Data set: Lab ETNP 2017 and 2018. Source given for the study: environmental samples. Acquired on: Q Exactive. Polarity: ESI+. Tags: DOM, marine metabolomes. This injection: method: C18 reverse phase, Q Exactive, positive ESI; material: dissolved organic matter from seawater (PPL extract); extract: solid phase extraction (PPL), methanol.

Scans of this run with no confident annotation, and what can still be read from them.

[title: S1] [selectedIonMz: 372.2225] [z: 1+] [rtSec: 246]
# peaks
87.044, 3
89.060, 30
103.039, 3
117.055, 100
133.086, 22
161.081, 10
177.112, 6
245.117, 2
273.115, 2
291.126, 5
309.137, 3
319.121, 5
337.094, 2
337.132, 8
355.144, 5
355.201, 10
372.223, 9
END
[M+NH4]+ of C15H30O9; a weak lead is COC(=O)COCCOCCOCCOCCOCCOCCO or something close to it. Class: Carboxylic acids and derivatives.
Ranked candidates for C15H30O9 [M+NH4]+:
- COC(=O)COCCOCCOCCOCCOCCOCCO, p=0.17
- O=C(O)CCOCCOCCOCCOCCOCCOCCO, p=0.04
- none of these, p=0.79

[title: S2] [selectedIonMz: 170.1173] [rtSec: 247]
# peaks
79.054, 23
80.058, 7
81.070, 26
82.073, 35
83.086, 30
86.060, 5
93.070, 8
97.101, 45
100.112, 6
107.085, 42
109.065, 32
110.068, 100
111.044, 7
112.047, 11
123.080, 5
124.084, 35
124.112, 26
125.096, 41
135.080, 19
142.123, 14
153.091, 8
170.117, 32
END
Precursor loses H2O + NH3 to 135.080, CH3NO to 125.096, CH2O2 to 124.112, C3H9NO2 to 79.054. Composition C9H16NO2+; not identified further.
Ranked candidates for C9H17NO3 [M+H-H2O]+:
- 9-amino-9-oxononanoic acid, NC(=O)CCCCCCCC(=O)O, p=0.10
- none of these, p=0.90

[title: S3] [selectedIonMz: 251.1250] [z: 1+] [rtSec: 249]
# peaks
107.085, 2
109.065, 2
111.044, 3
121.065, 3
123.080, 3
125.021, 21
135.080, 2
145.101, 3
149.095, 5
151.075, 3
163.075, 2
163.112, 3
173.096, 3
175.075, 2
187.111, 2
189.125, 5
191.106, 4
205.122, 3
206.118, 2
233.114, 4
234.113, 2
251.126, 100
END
Precursor loses H2O to 233.114. Ion C12H20NaO4+, likely [M+Na]+ of C12H20O4; structure open.
